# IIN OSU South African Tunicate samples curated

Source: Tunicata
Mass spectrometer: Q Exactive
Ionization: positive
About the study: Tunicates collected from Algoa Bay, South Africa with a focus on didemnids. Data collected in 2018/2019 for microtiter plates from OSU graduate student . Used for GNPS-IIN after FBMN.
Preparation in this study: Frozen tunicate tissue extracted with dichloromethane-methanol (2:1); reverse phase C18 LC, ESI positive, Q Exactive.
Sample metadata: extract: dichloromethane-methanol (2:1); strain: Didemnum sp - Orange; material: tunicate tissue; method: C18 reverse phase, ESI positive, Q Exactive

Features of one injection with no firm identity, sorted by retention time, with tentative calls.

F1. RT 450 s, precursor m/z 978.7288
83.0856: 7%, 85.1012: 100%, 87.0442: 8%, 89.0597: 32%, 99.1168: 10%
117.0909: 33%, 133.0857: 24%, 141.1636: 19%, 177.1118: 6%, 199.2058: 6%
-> Low-mass fragments fit 141.1636 C10H21+, 117.0909 C6H13O2+, 99.1168 C7H15+, 89.0597 C4H9O2+, 87.0442 C4H7O2+, 85.1012 C6H13+, 83.0856 C6H11+. Possible markers: 89.0597 (polyethylene glycol unit). Formula: undetermined. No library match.

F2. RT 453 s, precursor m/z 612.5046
83.0856: 8% "C6H11+", 85.1013: 100% "C6H13+", 89.0597: 17%, 97.1012: 6% "C7H13+", 99.1168: 12% "C7H15+"
101.0961: 9% "C6H13O+", 117.0910: 43% "C6H13O2+", 141.1636: 23% "C10H21+", 199.2055: 7% "C13H27O+", 257.2477: 7% "C16H33O2+"
-> Ion C32H70NO9+, likely [M+NH4]+ of C32H66O9; structure open. Class: Organooxygen compounds. Confidence 0.90.
Structure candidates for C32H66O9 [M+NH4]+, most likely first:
CCCCCCCCCCOCC(C)OCC(C)OCC(C)OCC(C)OCC(C)OCC(C)OCCOCCO (in silico) (20%)
none of these (80%)

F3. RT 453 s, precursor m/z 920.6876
83.0856: 4% "C6H11+", 85.1012: 17% "C6H13+", 87.0441: 16% "C4H7O2+", 89.0597: 100% "C4H9O2+", 97.1012: 7% "C7H13+"
117.0909: 10% "C6H13O2+", 131.0702: 4% "C6H11O3+", 133.0858: 51%, 177.1120: 17%
-> [M+NH4]+ of C46H94O16; a weak lead is CCCCCCCCCCCCCCCCOCCOCCOCCOCCOCCOCCOCCOCCOCCOCCOCCOCCOCCOCCOCCO or something close to it. Class: Organooxygen compounds. Confidence 0.51.
Structure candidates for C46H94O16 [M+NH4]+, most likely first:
CCCCCCCCCCCCCCCCOCCOCCOCCOCCOCCOCCOCCOCCOCCOCCOCCOCCOCCOCCOCCO (37%)
none of these (63%)

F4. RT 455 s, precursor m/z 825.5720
86.0965: 13% "C5H12N+", 642.5063: 100%, 766.4986: 32% "C40H74NNaO9P+", 825.5705: 6% "precursor"
-> Ion C43H83N2NaO9P+, likely [M+Na]+ of C43H83N2O9P; structure open. Class: Sphingolipids. Confidence 0.79.
Structure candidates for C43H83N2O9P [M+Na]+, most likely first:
CCCCCCCCCCCCCC=CC(O)C(COP(=O)([O-])OCC[N+](C)(C)C)NC(=O)CCCCCCC1C(O)CC(O)C1C=CC(O)CCCCC (17%)
none of these (83%)

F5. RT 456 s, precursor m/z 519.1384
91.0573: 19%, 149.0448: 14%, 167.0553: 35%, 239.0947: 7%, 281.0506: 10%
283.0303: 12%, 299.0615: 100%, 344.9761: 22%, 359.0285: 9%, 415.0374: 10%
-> Likely siloxane background ion. Confidence 0.95.

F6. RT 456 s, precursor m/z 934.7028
83.0856: 8% "C6H11+", 85.1013: 100% "C6H13+", 87.0440: 6% "C4H7O2+", 89.0598: 25% "C4H9O2+", 99.1168: 12% "C7H15+"
101.0961: 7% "C6H13O+", 117.0910: 36% "C6H13O2+", 133.0859: 19%, 141.1637: 19% "C10H21+", 199.2051: 6% "C13H27O+"
-> Tentative composition C47H100NO16+. Confidence 0.58.
Structure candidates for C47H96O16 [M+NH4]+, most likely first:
CCCCCCCCCCOCC(C)OCC(C)OCC(C)OCC(C)OCC(C)OCC(C)OCC(C)OCCOCCOCCOCCOCCOCCOCCOCCO (in silico) (15%)
none of these (85%)

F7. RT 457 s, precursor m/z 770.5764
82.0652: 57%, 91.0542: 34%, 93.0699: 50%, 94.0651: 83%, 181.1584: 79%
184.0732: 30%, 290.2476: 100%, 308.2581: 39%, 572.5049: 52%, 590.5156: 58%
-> Mass differences fit C6H12O6 to 590.5156. Low-mass fragments fit 94.0651 C6H8N+, 93.0699 C7H9+, 91.0542 C7H7+, 82.0652 C5H8N+. Possible markers: 91.0542 (benzyl or tropylium). Formula: undetermined. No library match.

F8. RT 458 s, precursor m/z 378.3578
85.1012: 15% "C6H13+", 89.0597: 100%, 107.0702: 6% "C4H11O3+", 133.0858: 26%, 151.0965: 79% "C6H15O4+"
361.3310: 16% "C21H45O4+"
-> [M+NH4]+ of C21H44O4; a weak lead is 2-[2-(2-pentadecoxyethoxy)ethoxy]ethanol, CCCCCCCCCCCCCCCOCCOCCOCCO or something close to it. Class: Organooxygen compounds. Confidence 0.66.
Structure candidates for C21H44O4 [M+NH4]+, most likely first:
2-[2-(2-pentadecoxyethoxy)ethoxy]ethanol, CCCCCCCCCCCCCCCOCCOCCOCCO (66%)
none of these (34%)

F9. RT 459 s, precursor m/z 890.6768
83.0856: 8% "C6H11+", 85.1012: 100% "C6H13+", 89.0597: 24% "C4H9O2+", 99.1168: 13% "C7H15+", 101.0960: 8% "C6H13O+"
117.0909: 39% "C6H13O2+", 133.0859: 19%, 141.1636: 18% "C10H21+", 199.2056: 6% "C13H27O+", 257.2472: 6% "C16H33O2+"
-> Tentative composition C45H96NO15+. Confidence 0.61.
Structure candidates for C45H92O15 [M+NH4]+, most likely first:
CCCCCCCCCCOCC(C)OCC(C)OCC(C)OCC(C)OCC(C)OCC(C)OCC(C)OCCOCCOCCOCCOCCOCCOCCO (in silico) (19%)
none of these (81%)

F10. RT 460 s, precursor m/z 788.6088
85.1012: 16% "C6H13+", 87.0441: 11% "C4H7O2+", 89.0597: 100% "C4H9O2+", 117.0909: 9% "C6H13O2+", 133.0858: 53%
177.1120: 17%, 184.0732: 26% "C9H12O4+•", 605.5305: 14%, 729.5244: 8%, 788.6044: 8% "precursor"
-> [M+NH4]+ of C40H82O13; a weak lead is CCCCCCCCCCCCCCCCOCCOCCOCCOCCOCCOCCOCCOCCOCCOCCOCCOCCO or something close to it. Class: Organooxygen compounds. Confidence 0.52.
Structure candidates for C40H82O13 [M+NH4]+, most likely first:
CCCCCCCCCCCCCCCCOCCOCCOCCOCCOCCOCCOCCOCCOCCOCCOCCOCCO (38%)
CCCCCCCCC(CCCCCC)COCCOCCOCCOCCOCCOCCOCCOCCOCCOCCOCCOCCO (5%)
CCCCCCCCCCCCC(CC)COCCOCCOCCOCCOCCOCCOCCOCCOCCOCCOCCOCCO (4%)
none of these (53%)

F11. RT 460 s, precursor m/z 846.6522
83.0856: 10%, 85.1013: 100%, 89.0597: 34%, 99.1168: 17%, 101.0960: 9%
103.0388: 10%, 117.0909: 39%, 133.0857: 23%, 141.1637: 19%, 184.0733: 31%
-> Low-mass fragments fit 141.1637 C10H21+, 117.0909 C6H13O2+, 103.0388 C4H7O3+, 101.0960 C6H13O+, 99.1168 C7H15+, 89.0597 C4H9O2+, 85.1013 C6H13+, 83.0856 C6H11+. Possible markers: 89.0597 (polyethylene glycol unit). Formula: undetermined. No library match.

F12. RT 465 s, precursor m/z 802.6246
83.0856: 9% "C6H11+", 85.1013: 100% "C6H13+", 89.0597: 25% "C4H9O2+", 97.1012: 7% "C7H13+", 99.1169: 13% "C7H15+"
101.0961: 9% "C6H13O+", 117.0910: 40% "C6H13O2+", 133.0858: 19%, 141.1636: 20% "C10H21+", 184.0732: 28% "C9H12O4+•"
-> Ion C41H88NO13+, likely [M+NH4]+ of C41H84O13; structure open. Confidence 0.87.
Structure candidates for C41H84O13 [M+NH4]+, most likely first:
CCCCCCCCCCOCC(C)OCC(C)OCC(C)OCC(C)OCC(C)OCC(C)OCC(C)OCCOCCOCCOCCOCCO (in silico) (19%)
none of these (81%)

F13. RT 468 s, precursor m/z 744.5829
83.0856: 4% "C6H11+", 85.1013: 17% "C6H13+", 87.0441: 9% "C4H7O2+", 89.0597: 100% "C4H9O2+", 97.1012: 7% "C7H13+"
117.0909: 9% "C6H13O2+", 133.0858: 56%, 177.1120: 19%, 313.3100: 5% "C20H41O2+", 744.5833: 5% "precursor"
-> [M+NH4]+ of C38H78O12; a weak lead is CCCCCCCCCCCCCCCCOCCOCCOCCOCCOCCOCCOCCOCCOCCOCCOCCO or something close to it. Class: Organooxygen compounds. Confidence 0.63.
Structure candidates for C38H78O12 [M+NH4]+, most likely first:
CCCCCCCCCCCCCCCCOCCOCCOCCOCCOCCOCCOCCOCCOCCOCCOCCO (63%)
none of these (37%)

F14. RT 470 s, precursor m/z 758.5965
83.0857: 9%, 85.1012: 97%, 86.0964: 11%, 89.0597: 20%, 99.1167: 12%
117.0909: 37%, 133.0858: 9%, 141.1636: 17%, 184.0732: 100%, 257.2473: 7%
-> Low-mass fragments fit 141.1636 C10H21+, 117.0909 C6H13O2+, 99.1167 C7H15+, 89.0597 C4H9O2+, 86.0964 C5H12N+, 85.1012 C6H13+, 83.0857 C6H11+. Possible markers: 89.0597 (polyethylene glycol unit). Formula candidates: C43H86NO5P2+ 0.31. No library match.

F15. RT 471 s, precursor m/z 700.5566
83.0856: 5% "C6H11+", 85.1012: 17% "C6H13+", 87.0441: 8% "C4H7O2+", 89.0597: 100% "C4H9O2+", 97.1011: 8% "C7H13+"
117.0909: 8% "C6H13O2+", 133.0858: 54%, 177.1120: 19%, 313.3099: 5% "C20H41O2+", 683.5309: 5% "C36H75O11+"
-> [M+NH4]+ of C36H74O11; a weak lead is CCCCCCCCCCCCCCCCOCCOCCOCCOCCOCCOCCOCCOCCOCCOCCO or something close to it. Class: Organooxygen compounds. Confidence 0.51.
Structure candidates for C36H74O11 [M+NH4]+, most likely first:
CCCCCCCCCCCCCCCCOCCOCCOCCOCCOCCOCCOCCOCCOCCOCCO (51%)
none of these (49%)

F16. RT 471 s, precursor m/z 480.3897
85.1012: 26% "C6H13+", 89.0598: 100%, 97.1012: 5% "C7H13+", 117.0546: 7% "C5H9O3+", 117.0909: 5% "C6H13O2+"
133.0858: 55%, 177.1123: 14%, 239.1487: 28% "C10H23O6+", 285.2786: 6% "C18H37O2+", 435.3679: 40% "C24H51O6+"
-> Tentative composition C25H54NO7+. Confidence 0.66.

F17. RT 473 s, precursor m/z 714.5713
83.0856: 9% "C6H11+", 85.1012: 100% "C6H13+", 89.0597: 14%, 97.1012: 7% "C7H13+", 99.1167: 13% "C7H15+"
101.0961: 9% "C6H13O+", 117.0909: 36% "C6H13O2+", 133.0856: 11%, 141.1636: 21% "C10H21+", 199.2054: 6% "C13H27O+"
-> Tentative composition C37H80NO11+. The call may need more than this one scan. Confidence 0.62.

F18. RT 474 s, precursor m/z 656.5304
85.1012: 17% "C6H13+", 87.0441: 7% "C4H7O2+", 89.0597: 100%, 97.1011: 7% "C7H13+", 111.1168: 5% "C8H15+"
117.0909: 7% "C6H13O2+", 133.0858: 58%, 177.1120: 20%, 313.3096: 6% "C20H41O2+", 639.5035: 7% "C34H71O10+"
-> [M+NH4]+ of C34H70O10; a weak lead is CCCCCCCCCCCCCCCCOCCOCCOCCOCCOCCOCCOCCOCCOCCO or something close to it. Class: Organooxygen compounds. Confidence 0.67.
Structure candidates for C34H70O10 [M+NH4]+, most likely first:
CCCCCCCCCCCCCCCCOCCOCCOCCOCCOCCOCCOCCOCCOCCO (67%)
none of these (33%)

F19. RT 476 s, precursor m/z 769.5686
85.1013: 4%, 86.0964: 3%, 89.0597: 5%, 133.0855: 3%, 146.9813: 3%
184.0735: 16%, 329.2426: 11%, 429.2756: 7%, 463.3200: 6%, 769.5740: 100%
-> Low-mass fragments fit 89.0597 C4H9O2+, 86.0964 C5H12N+, 85.1013 C6H13+. Possible markers: 89.0597 (polyethylene glycol unit). Formula: undetermined. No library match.

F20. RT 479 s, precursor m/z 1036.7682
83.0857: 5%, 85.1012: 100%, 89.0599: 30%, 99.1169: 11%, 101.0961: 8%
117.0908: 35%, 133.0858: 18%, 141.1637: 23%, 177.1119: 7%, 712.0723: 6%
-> Low-mass fragments fit 141.1637 C10H21+, 117.0908 C6H13O2+, 101.0961 C6H13O+, 99.1169 C7H15+, 89.0599 C4H9O2+, 85.1012 C6H13+, 83.0857 C6H11+. Possible markers: 89.0599 (polyethylene glycol unit). Formula: undetermined. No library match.

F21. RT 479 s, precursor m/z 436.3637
85.1011: 23% "C6H13+", 89.0597: 100%, 91.9048: 6%, 97.1009: 8% "C7H13+", 107.0701: 8% "C4H11O3+"
117.0544: 48% "C5H9O3+", 133.0857: 56%, 177.1108: 7%, 195.1223: 71% "C8H19O5+", 391.3412: 35% "C22H47O5+"
-> Ion C23H50NO6+, likely [M+NH4]+ of C23H46O6; structure open. Class: Carboxylic acids and derivatives. Confidence 0.78.
Structure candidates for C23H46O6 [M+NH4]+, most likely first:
CCCCCCCCCCCCCCOCCOCCOCCOCCOC=O (in silico) (14%)
none of these (86%)

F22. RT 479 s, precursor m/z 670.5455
83.0856: 8% "C6H11+", 85.1012: 100% "C6H13+", 89.0597: 13%, 99.1168: 14% "C7H15+", 101.0960: 11% "C6H13O+"
117.0909: 47% "C6H13O2+", 141.1636: 22% "C10H21+", 175.1328: 6% "C9H19O3+", 199.2054: 9% "C13H27O+", 257.2471: 7% "C16H33O2+"
-> Ion C35H76NO10+, likely [M+NH4]+ of C35H72O10; structure open. Confidence 0.74.
Structure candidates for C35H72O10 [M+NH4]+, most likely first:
CCCCCCCCCCOCC(C)OCC(C)OCC(C)OCC(C)OCC(C)OCC(C)OCC(C)OCCOCCO (in silico) (19%)
none of these (81%)

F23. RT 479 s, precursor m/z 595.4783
83.0856: 6% "C6H11+", 85.1012: 18% "C6H13+", 87.0441: 5% "C4H7O2+", 89.0597: 100%, 97.1011: 7% "C7H13+"
117.0907: 5% "C6H13O2+", 133.0858: 47%, 177.1119: 12%
-> Tentative composition C32H67O9+. Confidence 0.73.

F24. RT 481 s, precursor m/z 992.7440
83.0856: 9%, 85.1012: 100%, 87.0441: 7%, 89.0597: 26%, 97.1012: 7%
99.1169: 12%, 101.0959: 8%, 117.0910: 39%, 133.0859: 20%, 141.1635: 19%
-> Low-mass fragments fit 141.1635 C10H21+, 117.0910 C6H13O2+, 99.1169 C7H15+, 97.1012 C7H13+, 89.0597 C4H9O2+, 87.0441 C4H7O2+, 85.1012 C6H13+, 83.0856 C6H11+. Possible markers: 89.0597 (polyethylene glycol unit). Formula: undetermined. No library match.

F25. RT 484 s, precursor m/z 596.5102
85.1012: 15% "C6H13+", 89.0597: 59%, 117.0908: 5% "C6H13O2+", 129.0908: 100% "C7H13O2+", 133.0857: 37%
143.1067: 5% "C8H15O2+", 177.1116: 15%, 327.2003: 7% "C14H31O8+", 551.4522: 14% "C30H63O8+", 596.5116: 26% "precursor"
-> Tentative composition C32H70NO8+. Confidence 0.53.
Structure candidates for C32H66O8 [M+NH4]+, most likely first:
CCCCCCCCCCCCCCCCCCOCCOCCOCCOCCOCCOCCOCCO (36%)
none of these (64%)

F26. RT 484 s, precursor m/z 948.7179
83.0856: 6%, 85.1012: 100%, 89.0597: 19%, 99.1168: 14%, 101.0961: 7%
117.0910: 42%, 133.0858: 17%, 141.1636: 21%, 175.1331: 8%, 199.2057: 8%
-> Low-mass fragments fit 141.1636 C10H21+, 117.0910 C6H13O2+, 101.0961 C6H13O+, 99.1168 C7H15+, 89.0597 C4H9O2+, 85.1012 C6H13+, 83.0856 C6H11+. Possible markers: 89.0597 (polyethylene glycol unit). Formula: undetermined. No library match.

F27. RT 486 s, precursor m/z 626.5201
83.0856: 8% "C6H11+", 85.1012: 100% "C6H13+", 97.1012: 8% "C7H13+", 99.1168: 13% "C7H15+", 101.0961: 10% "C6H13O+"
103.0753: 8% "C5H11O2+", 117.0910: 48% "C6H13O2+", 141.1637: 22% "C10H21+", 199.2053: 7% "C13H27O+", 257.2477: 7% "C16H33O2+"
-> Tentative composition C33H72NO9+. Confidence 0.54.
Structure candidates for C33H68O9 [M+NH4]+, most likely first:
CCCCCCCCCCOCC(C)OCC(C)OCC(C)OCC(C)OCC(C)OCC(C)OCCOCCOC (in silico) (8%)
CCCCCCCCCCOCC(C)OCC(C)OCC(C)OCC(C)OCC(C)OCC(C)OCC(C)OCCO (in silico) (4%)
none of these (88%)

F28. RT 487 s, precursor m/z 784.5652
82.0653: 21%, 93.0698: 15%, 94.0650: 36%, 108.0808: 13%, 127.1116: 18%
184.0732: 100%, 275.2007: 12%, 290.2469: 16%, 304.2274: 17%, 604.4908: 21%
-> Low-mass fragments fit 127.1116 C8H15O+, 108.0808 C7H10N+, 94.0650 C6H8N+, 93.0698 C7H9+, 82.0653 C5H8N+. Formula: undetermined. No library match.

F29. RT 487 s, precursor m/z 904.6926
83.0856: 9% "C6H11+", 85.1012: 100% "C6H13+", 89.0597: 21% "C4H9O2+", 97.1012: 6% "C7H13+", 99.1167: 14% "C7H15+"
101.0960: 7% "C6H13O+", 117.0909: 42% "C6H13O2+", 133.0857: 15%, 141.1635: 20% "C10H21+", 199.2053: 7% "C13H27O+"
-> Tentative composition C46H98NO15+. Confidence 0.61.
Structure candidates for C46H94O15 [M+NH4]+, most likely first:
CCCCCCCCCCOCC(C)OCC(C)OCC(C)OCC(C)OCC(C)OCC(C)OCC(C)OCC(C)OCCOCCOCCOCCOCCOCCO (in silico) (16%)
none of these (84%)

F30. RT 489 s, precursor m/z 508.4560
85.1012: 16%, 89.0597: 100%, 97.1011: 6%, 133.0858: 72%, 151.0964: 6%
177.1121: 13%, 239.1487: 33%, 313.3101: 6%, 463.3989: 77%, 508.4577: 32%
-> Mass differences fit C2H7N to 463.3989. Low-mass fragments fit 97.1011 C7H13+, 89.0597 C4H9O2+, 85.1012 C6H13+. Possible markers: 89.0597 (polyethylene glycol unit). Formula: undetermined. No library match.
